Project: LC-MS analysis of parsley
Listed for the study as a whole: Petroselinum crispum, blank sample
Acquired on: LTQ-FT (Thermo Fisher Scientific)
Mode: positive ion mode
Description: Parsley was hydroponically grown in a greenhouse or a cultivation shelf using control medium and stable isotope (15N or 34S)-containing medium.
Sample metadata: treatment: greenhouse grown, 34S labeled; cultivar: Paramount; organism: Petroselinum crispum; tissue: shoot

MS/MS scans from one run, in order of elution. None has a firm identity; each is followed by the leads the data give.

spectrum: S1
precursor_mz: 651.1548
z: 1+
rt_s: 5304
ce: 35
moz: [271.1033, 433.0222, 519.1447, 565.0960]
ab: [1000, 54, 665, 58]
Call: Composition C29H31O17+; not identified further. This scan alone may not settle the call.
Assigned peaks: 271.1033: C9H19O9+ | 565.0960: C28H21O13+ (CH10O4 lost)

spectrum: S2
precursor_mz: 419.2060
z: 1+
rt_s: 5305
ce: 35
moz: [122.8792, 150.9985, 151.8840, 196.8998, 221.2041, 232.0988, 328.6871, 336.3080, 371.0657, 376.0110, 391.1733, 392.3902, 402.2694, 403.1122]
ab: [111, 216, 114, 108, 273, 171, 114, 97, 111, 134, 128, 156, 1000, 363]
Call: Tentative composition C23H31O7+. Another ion of the same compound would help confirm this. Much of the strong signal is not assigned to this ion.

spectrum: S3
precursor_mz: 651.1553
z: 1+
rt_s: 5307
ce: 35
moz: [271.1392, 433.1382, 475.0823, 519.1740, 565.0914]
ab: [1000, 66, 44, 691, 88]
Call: Composition C29H31O17+; not identified further. This scan alone may not settle the call.

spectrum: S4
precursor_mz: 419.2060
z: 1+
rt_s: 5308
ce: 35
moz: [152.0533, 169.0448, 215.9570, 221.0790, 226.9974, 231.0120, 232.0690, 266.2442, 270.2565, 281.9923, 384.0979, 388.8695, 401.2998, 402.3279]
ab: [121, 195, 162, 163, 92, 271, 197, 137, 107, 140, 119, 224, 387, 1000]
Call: Tentative composition C23H31O7+. Another ion of the same compound would help confirm this. Much of the strong signal is not assigned to this ion.

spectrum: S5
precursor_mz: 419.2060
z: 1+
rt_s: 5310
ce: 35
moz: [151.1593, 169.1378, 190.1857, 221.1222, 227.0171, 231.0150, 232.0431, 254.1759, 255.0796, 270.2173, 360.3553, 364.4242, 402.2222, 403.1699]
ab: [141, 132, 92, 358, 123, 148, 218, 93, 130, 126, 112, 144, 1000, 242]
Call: Tentative composition C23H31O7+. Another ion of the same compound would help confirm this. Much of the strong signal is not assigned to this ion.

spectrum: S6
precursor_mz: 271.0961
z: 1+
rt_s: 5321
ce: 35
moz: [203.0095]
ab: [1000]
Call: Tentative composition C16H15O4+. This scan alone may not settle the call. Much of the strong signal is not assigned to this ion.

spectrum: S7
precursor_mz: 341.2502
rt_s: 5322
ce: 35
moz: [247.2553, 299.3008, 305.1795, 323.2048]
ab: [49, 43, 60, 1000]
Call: Tentative composition C20H37O2S+. This scan alone may not settle the call. Much of the strong signal is not assigned to this ion.

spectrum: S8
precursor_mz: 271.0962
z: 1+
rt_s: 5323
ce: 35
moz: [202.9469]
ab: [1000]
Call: Tentative composition C16H15O4+. This scan alone may not settle the call. Much of the strong signal is not assigned to this ion.

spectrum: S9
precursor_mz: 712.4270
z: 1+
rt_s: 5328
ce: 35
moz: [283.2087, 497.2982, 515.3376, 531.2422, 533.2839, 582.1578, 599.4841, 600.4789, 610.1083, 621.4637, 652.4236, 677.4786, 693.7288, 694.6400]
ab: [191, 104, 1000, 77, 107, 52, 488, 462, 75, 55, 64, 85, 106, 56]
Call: Tentative composition C37H62NO12+. Much of the strong signal is not assigned to this ion.

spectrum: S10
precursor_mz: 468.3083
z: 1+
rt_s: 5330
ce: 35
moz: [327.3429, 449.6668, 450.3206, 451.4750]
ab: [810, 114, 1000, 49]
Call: Tentative composition C22H47NO7P+. Much of the strong signal is not assigned to this ion.

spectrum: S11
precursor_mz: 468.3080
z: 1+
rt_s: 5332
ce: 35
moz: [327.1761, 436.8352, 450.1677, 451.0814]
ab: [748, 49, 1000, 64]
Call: Tentative composition C22H47NO7P+. This scan alone may not settle the call. Much of the strong signal is not assigned to this ion.

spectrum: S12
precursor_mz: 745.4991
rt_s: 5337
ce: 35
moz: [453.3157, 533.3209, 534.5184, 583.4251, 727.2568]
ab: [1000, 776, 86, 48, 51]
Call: Formula candidates: C42H69N2O9+ 0.31.

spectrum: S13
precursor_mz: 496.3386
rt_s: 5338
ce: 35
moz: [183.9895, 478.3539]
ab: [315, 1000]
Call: Composition C24H51NO7P+; not identified further. This scan alone may not settle the call. Much of the strong signal is not assigned to this ion.

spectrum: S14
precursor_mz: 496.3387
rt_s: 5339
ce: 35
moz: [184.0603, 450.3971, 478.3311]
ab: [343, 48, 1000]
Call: Composition C24H51NO7P+; not identified further. This scan alone may not settle the call.
Assigned peaks: 184.0603: C8H10NO4+ | 478.3311: C24H49NO6P+ (H2O lost)

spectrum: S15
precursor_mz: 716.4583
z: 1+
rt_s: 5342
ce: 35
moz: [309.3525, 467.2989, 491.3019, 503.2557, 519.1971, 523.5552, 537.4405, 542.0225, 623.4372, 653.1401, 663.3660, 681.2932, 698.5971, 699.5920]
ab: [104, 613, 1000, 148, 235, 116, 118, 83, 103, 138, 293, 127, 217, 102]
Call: Tentative composition C37H66NO12+.
